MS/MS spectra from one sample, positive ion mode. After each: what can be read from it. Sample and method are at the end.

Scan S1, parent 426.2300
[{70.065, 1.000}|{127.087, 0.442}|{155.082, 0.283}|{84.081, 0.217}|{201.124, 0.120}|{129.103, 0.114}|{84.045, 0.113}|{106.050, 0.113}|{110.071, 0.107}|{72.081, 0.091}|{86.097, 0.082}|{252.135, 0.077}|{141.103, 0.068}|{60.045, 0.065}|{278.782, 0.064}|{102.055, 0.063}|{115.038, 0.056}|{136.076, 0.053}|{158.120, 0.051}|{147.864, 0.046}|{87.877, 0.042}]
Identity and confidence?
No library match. No formula scored well. Fragments with one fitting formula: 155.082 C7H11N2O2+, 141.103 C7H13N2O+, 136.076 C8H10NO+, 129.103 C6H13N2O+, 127.087 C6H11N2O+, 110.071 C5H8N3+, 106.050 C3H8NO3+, 102.055 C4H8NO2+, 86.097 C5H12N+, 84.081 C5H10N+, 84.045 C4H6NO+, 72.081 C4H10N+, 70.065 C4H8N+, 60.045 C2H6NO+. Often a marker: 84.081 (lysine or pipecolate immonium), 70.065 (proline immonium); isomers are possible. tR 40 s.

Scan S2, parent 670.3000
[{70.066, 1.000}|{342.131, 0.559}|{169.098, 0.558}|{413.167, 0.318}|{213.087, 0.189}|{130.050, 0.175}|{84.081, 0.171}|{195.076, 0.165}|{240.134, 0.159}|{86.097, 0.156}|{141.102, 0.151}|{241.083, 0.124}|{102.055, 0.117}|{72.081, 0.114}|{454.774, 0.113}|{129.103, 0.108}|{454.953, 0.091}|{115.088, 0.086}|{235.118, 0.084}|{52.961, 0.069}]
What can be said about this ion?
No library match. Candidate ion formulas, none certain: C31H48N3O11S+ 0.09. Fragments with one fitting formula: 169.098 C8H13N2O2+, 130.050 C5H8NO3+, 129.103 C6H13N2O+, 102.055 C4H8NO2+, 86.097 C5H12N+, 84.081 C5H10N+, 72.081 C4H10N+, 70.066 C4H8N+. Often a marker: 86.097 (leucine or isoleucine immonium), 84.081 (lysine or pipecolate immonium), 70.066 (proline immonium); isomers are possible. tR 136 s.

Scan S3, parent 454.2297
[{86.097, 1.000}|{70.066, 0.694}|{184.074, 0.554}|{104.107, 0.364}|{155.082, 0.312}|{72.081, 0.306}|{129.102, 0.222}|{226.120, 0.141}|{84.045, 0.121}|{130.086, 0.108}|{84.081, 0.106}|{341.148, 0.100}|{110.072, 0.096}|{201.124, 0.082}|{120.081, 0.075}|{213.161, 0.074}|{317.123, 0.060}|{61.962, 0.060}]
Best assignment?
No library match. Candidate ion formulas, none certain: C20H32N5O7+ 0.12. Fragments with one fitting formula: 155.082 C7H11N2O2+, 130.086 C6H12NO2+, 129.102 C6H13N2O+, 120.081 C8H10N+, 110.072 C5H8N3+, 104.107 C5H14NO+, 86.097 C5H12N+, 84.081 C5H10N+, 84.045 C4H6NO+, 72.081 C4H10N+, 70.066 C4H8N+. Often a marker: 104.107 (choline), 70.066 (proline immonium); isomers are possible. tR 213 s.

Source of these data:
Species: Mus musculus
Instrument: Q Exactive
Preparation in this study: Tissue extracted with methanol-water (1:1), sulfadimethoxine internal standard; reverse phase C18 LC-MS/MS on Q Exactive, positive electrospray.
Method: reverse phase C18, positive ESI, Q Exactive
Material: duodenum
Extract: methanol-water (1:1)
Dataset: ABX 3D Mouse Plates 1-16
